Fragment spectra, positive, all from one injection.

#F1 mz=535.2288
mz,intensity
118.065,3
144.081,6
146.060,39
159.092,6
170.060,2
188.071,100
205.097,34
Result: Ranked ion formulas (unconfirmed): C26H35N2O10+ (score 0.64, explains 100%). Assuming C26H35N2O10+: fragments: 205.097 C11H13N2O2+, 188.071 C11H10NO2+, 159.092 C10H11N2+, 146.060 C9H8NO+, 144.081 C10H10N+. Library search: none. Energy setting: 27.5.

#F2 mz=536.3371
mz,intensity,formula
79.055,7,C6H7+
107.050,100,C7H7O+
149.060,17,C9H9O2+
194.118,96,C11H16NO2+
536.337,25,precursor
Result: Best ion formula, uncertain: C33H46NO5+. Estimated probability 0.73. Energy setting: 27.5.

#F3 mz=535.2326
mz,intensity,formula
95.050,11,C6H7O+
105.034,100,C7H5O+
105.070,10,C8H9+
107.049,8,C7H7O+
131.085,6,C10H11+
133.065,6,C9H9O+
143.086,7,C11H11+
161.096,15,C11H13O+
193.101,6,C15H13+
195.118,8,C15H15+
223.113,7,C16H15O+
251.143,6,C18H19O+
263.144,6,C19H19O+
265.159,13,C19H21O+
293.153,11,
311.164,15,C20H23O3+
371.187,8,C22H27O5+ loss of C9H8O3
493.221,18,C29H33O7+ loss of C2H2O
Result: C31H35O8+; most likely C31H34O8 as [M+H]+. No structure assigned. Estimated probability 0.77. Energy setting: 27.5.

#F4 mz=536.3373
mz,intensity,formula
79.055,7,C6H7+
107.050,100,C7H7O+
149.060,23,C9H9O2+
194.118,97,C11H16NO2+
536.336,25,precursor
Result: Best ion formula, uncertain: C33H46NO5+. Estimated probability 0.73. Energy setting: 27.5.

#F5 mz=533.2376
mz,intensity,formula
105.070,44,C8H9+
121.065,31,C8H9O+
133.065,35,C9H9O+
161.096,42,C11H13O+
177.091,29,C11H13O2+
195.117,46,C15H15+
207.116,34,C16H15+
209.097,34,C15H13O+
223.112,48,C16H15O+
247.148,28,C19H19+
265.159,54,C19H21O+
281.154,28,C19H21O2+
293.154,70,C20H21O2+
311.164,100,C20H23O3+
353.173,37,
371.186,39,C22H27O5+ loss of C6H10O5
431.206,29,C24H31O7+ loss of C4H6O3
491.228,31,C26H35O9+ loss of C2H2O
Result: Best ion formula, uncertain: C28H37O10+. Estimated probability 0.78. Energy setting: 27.5.

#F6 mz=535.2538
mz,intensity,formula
107.050,13,C7H7O+
169.101,9,C13H13+
181.102,10,C14H13+
183.117,5,C14H15+
193.101,6,C15H13+
209.132,10,C16H17+
211.112,9,C15H15O+
222.103,9,
237.127,56,C17H17O+
255.137,15,C17H19O2+
267.174,10,C19H23O+
277.159,13,C20H21O+
295.169,22,C20H23O2+
313.179,15,C20H25O3+
315.159,100,C19H23O4+
357.169,9,
433.222,14,C24H33O7+ loss of C4H6O3
475.232,10,C26H35O8+ loss of C2H4O2
Result: C28H39O10+; most likely C28H38O10 as [M+H]+. No structure assigned. Likely class: Prenol lipids. Estimated probability 0.88. Energy setting: 27.5.

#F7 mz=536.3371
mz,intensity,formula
79.055,7,C6H7+
107.050,100,C7H7O+
149.060,17,C9H9O2+
194.118,96,C11H16NO2+
536.337,25,precursor
Result: Best ion formula, uncertain: C33H46NO5+. Estimated probability 0.73. Energy setting: 27.5.

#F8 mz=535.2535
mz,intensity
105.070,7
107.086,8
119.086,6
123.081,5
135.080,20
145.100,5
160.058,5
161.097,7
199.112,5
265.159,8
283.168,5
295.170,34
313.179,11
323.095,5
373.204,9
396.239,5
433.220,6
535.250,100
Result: Small ions: 135.080 C9H11O+, 123.081 C8H11O+, 119.086 C9H11+, 107.086 C8H11+, 105.070 C8H9+. No formula scored well. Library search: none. Energy setting: 27.5.

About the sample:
Source given for the study: Taxus wallichiana var. chinensis
Acquired on: Q Exactive
Project: Reference metabolome of Taxus wallichiana var. chinensis, several tissues, redundant spectra removed
